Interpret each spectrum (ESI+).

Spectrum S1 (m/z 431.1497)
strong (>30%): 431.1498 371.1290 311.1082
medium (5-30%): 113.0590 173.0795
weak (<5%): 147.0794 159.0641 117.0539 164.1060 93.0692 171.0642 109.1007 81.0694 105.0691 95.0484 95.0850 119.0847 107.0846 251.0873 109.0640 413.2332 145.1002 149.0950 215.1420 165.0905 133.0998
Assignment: Ion C17H28NaO11+, likely [M+Na]+ of C17H28O11; structure open. A better scan would help confirm this. Estimated probability 0.91. RT 5.7 min.
Structure candidates for C17H28O11 [M+Na]+, most likely first: CC(=O)OCC(COCC(CO)OCC(COC(C)=O)OC(C)=O)OC(C)=O 18% | CC(=O)OCC(COCC(O)COCC(COC(C)=O)OC(C)=O)OC(C)=O (in silico) 12% | CC(=O)OCC(COCC(CO)OC(C)=O)OCC(COC(C)=O)OC(C)=O 9% | other 61%
Peak formulas, by exact mass: 81.0694: C6H9+ | 93.0692: C7H9+ | 95.0484: C6H7O+ | 95.0850: C7H11+ | 105.0691: C8H9+ | 109.1007: C8H13+ | 113.0590: C6H9O2+ | 117.0539: C5H9O3+ | 119.0847: C9H11+ | 147.0794: C10H11O+ | 159.0641: C7H11O4+ | 171.0642: C8H11O4+ | 173.0795: C8H13O4+ | 311.1082: C13H20NaO7+ | 371.1290: C15H24NaO9+ (C2H4O2 lost) | 431.1498: C17H28NaO11+ precursor

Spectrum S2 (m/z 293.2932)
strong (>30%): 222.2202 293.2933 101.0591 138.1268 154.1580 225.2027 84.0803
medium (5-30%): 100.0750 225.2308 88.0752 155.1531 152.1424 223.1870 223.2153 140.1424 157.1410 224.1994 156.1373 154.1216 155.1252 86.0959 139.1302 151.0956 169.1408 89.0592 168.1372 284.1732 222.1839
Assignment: Mass differences fit C5H8 to 225.2308. By mass alone: 155.1531 C9H19N2+, 154.1580 C10H20N+, 152.1424 C10H18N+, 140.1424 C9H18N+, 138.1268 C9H16N+, 89.0592 C4H9O2+, 88.0752 C4H10NO+, 86.0959 C5H12N+, 84.0803 C5H10N+. Possible markers: 84.0803 (lysine or pipecolate immonium). RT 5.8 min.

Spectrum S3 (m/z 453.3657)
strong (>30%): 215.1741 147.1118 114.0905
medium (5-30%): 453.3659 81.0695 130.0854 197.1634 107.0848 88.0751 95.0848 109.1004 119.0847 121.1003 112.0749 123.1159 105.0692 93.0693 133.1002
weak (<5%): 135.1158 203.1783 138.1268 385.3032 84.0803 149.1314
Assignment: Ion C26H49N2O4+, likely [M+H]+ of C26H48N2O4; structure open. Estimated probability 0.88. RT 6.0 min.
Peak formulas, by exact mass: 81.0695: C6H9+ | 88.0751: C4H10NO+ | 93.0693: C7H9+ | 95.0848: C7H11+ | 105.0692: C8H9+ | 107.0848: C8H11+ | 109.1004: C8H13+ | 112.0749: C6H10NO+ | 114.0905: C6H12NO+ | 119.0847: C9H11+ | 121.1003: C9H13+ | 123.1159: C9H15+ | 130.0854: C6H12NO2+ | 133.1002: C10H13+ | 135.1158: C10H15+ | 138.1268: C9H16N+ | 147.1118: C6H15N2O2+ | 197.1634: C11H21N2O+ | 203.1783: C15H23+ | 215.1741: C11H23N2O2+ | 453.3659: C26H49N2O4+ precursor

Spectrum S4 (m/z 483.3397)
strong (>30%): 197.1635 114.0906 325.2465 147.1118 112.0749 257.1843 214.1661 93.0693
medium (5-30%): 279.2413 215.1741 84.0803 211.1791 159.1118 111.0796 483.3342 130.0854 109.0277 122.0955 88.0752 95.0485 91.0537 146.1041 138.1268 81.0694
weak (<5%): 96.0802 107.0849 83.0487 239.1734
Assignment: Tentative composition C26H47N2O6+. Estimated probability 0.65. RT 6.0 min.
Peak formulas, by exact mass: 81.0694: C6H9+ | 84.0803: C5H10N+ | 88.0752: C4H10NO+ | 91.0537: C7H7+ | 93.0693: C7H9+ | 95.0485: C6H7O+ | 96.0802: C6H10N+ | 107.0849: C8H11+ | 109.0277: C6H5O2+ | 111.0796: C7H11O+ | 112.0749: C6H10NO+ | 114.0906: C6H12NO+ | 122.0955: C8H12N+ | 130.0854: C6H12NO2+ | 138.1268: C9H16N+ | 147.1118: C6H15N2O2+ | 159.1118: C7H15N2O2+ | 197.1635: C11H21N2O+ | 211.1791: C12H23N2O+ | 215.1741: C11H23N2O2+ | 257.1843: C13H25N2O3+ | 279.2413: C17H31N2O+ | 325.2465: C18H33N2O3+ | 483.3342: C26H47N2O6+ precursor

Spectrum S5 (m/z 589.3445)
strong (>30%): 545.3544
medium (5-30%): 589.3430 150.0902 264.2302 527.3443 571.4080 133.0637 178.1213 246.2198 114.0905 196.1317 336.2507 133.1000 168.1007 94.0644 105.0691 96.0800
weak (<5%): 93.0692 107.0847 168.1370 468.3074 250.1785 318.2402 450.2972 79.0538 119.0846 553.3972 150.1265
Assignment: Tentative composition C32H49N2O8+. Estimated probability 0.79. RT 6.1 min.
Peak formulas, by exact mass: 93.0692: C7H9+ | 94.0644: C6H8N+ | 96.0800: C6H10N+ | 105.0691: C8H9+ | 107.0847: C8H11+ | 114.0905: C6H12NO+ | 133.0637: C9H9O+ | 133.1000: C10H13+ | 150.0902: C9H12NO+ | 168.1007: C9H14NO2+ | 168.1370: C10H18NO+ | 178.1213: C11H16NO+ | 196.1317: C11H18NO2+ | 246.2198: C17H28N+ | 250.1785: C15H24NO2+ | 264.2302: C17H30NO+ | 318.2402: C20H32NO2+ | 336.2507: C20H34NO3+ | 468.3074: C29H42NO4+ | 527.3443: C31H47N2O5+ (CH2O3 lost) | 545.3544: C31H49N2O6+ (CO2 lost) | 589.3430: C32H49N2O8+ precursor

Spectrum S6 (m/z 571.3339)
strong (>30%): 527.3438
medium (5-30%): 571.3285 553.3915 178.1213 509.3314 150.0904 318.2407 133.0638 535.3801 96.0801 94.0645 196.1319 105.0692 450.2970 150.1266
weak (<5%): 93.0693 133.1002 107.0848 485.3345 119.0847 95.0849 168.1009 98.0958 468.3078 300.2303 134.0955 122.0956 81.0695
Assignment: Ion C32H47N2O7+, likely [M+H]+ of C32H46N2O7; structure open. Estimated probability 0.90. RT 6.2 min.
Peak formulas, by exact mass: 93.0693: C7H9+ | 94.0645: C6H8N+ | 95.0849: C7H11+ | 96.0801: C6H10N+ | 105.0692: C8H9+ | 107.0848: C8H11+ | 119.0847: C9H11+ | 133.0638: C9H9O+ | 133.1002: C10H13+ | 150.0904: C9H12NO+ | 150.1266: C10H16N+ | 168.1009: C9H14NO2+ | 178.1213: C11H16NO+ | 196.1319: C11H18NO2+ | 318.2407: C20H32NO2+ | 450.2970: C29H40NO3+ | 485.3345: C29H45N2O4+ (C3H2O3 lost) | 527.3438: C31H47N2O5+ (CO2 lost) | 571.3285: C32H47N2O7+ precursor

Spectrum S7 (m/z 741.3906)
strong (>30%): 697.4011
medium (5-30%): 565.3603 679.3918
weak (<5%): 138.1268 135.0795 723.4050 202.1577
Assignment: Mass differences fit CO2 to 697.4011, C6H8O6 to 565.3603. Candidate ion formulas, none certain: C40H57N2O11+ (score 0.18, explains 90%). RT 6.2 min.

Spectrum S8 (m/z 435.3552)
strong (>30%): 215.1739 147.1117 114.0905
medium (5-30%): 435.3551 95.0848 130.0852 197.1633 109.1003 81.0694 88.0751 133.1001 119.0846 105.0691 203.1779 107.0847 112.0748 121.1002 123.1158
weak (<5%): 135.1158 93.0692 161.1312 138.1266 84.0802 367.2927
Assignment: Ion C26H47N2O3+, likely [M+H]+ of C26H46N2O3; structure open. Likely class: Prenol lipids. Estimated probability 0.88. RT 6.2 min.
Peak formulas, by exact mass: 81.0694: C6H9+ | 88.0751: C4H10NO+ | 93.0692: C7H9+ | 95.0848: C7H11+ | 105.0691: C8H9+ | 107.0847: C8H11+ | 109.1003: C8H13+ | 112.0748: C6H10NO+ | 114.0905: C6H12NO+ | 119.0846: C9H11+ | 121.1002: C9H13+ | 123.1158: C9H15+ | 130.0852: C6H12NO2+ | 133.1001: C10H13+ | 135.1158: C10H15+ | 138.1266: C9H16N+ | 147.1117: C6H15N2O2+ | 161.1312: C12H17+ | 197.1633: C11H21N2O+ | 203.1779: C15H23+ | 215.1739: C11H23N2O2+ | 435.3551: C26H47N2O3+ precursor

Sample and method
Source given for the study: environmental samples
MS platform: Q Exactive
Preparation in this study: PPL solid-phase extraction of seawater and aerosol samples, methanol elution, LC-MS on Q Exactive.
This injection: time: bloom 1; extract: PPL solid-phase extraction, methanol elution
Project: IIN - MART2018 Sea Spray Aerosol
